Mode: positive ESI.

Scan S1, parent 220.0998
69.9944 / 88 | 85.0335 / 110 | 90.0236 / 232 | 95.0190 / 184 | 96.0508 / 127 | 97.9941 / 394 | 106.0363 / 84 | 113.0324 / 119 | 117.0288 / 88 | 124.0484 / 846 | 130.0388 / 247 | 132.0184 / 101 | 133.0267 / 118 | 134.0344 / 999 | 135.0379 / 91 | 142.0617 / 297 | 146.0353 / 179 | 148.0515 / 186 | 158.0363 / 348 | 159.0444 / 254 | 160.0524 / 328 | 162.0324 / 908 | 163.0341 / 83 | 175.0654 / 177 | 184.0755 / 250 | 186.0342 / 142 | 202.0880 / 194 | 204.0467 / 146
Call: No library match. No confident formula. Mass differences fit H2O to 202.0880. Retention 34 s.

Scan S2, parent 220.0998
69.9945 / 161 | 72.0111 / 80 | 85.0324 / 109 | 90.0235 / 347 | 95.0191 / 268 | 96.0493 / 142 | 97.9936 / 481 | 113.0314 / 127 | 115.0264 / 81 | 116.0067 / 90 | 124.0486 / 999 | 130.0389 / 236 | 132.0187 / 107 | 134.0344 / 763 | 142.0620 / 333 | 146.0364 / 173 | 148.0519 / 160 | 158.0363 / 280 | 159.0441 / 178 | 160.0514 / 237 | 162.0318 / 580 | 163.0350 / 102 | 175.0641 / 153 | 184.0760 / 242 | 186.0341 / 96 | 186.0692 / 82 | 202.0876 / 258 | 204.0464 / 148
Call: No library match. No confident formula. Mass differences fit H2O to 202.0876. Retention 35 s.

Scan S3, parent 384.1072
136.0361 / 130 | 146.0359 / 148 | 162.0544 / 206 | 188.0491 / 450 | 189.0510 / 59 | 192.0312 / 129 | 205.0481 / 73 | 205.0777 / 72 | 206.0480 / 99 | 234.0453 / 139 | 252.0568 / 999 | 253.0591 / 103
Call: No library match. No confident formula. Retention 47 s.

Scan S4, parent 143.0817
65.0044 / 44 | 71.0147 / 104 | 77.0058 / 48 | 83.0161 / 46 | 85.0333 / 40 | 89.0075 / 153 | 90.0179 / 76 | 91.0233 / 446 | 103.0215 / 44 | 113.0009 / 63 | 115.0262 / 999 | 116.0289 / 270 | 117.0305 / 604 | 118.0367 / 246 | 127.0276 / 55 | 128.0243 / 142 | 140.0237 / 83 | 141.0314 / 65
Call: Tentative composition C6H11N2O2+. Much of the strong signal is not assigned to this ion. Retention 58 s.

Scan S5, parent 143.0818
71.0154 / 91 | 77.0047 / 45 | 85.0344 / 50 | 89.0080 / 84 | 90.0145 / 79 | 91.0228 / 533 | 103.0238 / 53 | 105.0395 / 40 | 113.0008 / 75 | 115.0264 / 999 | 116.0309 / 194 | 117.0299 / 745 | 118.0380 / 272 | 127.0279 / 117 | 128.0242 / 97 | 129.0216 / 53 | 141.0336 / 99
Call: Tentative composition C6H11N2O2+. Much of the strong signal is not assigned to this ion. Retention 59 s.

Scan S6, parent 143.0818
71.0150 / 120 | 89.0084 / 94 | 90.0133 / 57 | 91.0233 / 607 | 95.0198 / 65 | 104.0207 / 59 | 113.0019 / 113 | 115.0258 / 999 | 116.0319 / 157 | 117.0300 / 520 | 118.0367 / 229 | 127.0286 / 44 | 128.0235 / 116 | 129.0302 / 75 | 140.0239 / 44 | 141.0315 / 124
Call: Tentative composition C6H11N2O2+. Much of the strong signal is not assigned to this ion. Retention 61 s.

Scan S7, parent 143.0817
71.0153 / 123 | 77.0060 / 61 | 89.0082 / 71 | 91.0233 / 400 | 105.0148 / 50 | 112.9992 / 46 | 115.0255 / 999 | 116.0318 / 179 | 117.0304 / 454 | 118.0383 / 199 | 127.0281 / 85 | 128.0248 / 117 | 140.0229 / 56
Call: Tentative composition C6H11N2O2+. Much of the strong signal is not assigned to this ion. Retention 64 s.

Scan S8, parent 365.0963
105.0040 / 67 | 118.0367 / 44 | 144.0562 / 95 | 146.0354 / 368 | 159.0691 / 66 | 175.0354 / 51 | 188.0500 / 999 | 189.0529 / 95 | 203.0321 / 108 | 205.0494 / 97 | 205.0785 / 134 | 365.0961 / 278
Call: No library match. Tentative formulas, best first: C14H18N2NaO8+ (85% of fragment height). Retention 65 s.

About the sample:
Organism: Chroogomphus tometosus
Acquired on: impact HD
Sample metadata: material: mushroom fruiting body tissue; extract: methanol; setting: wild collected, mushroom festival, rural
Data set: Mount Pisgah Mushrooms 2019 Samples
Keywords: Mushrooms, Mount Pisgah
MassIVE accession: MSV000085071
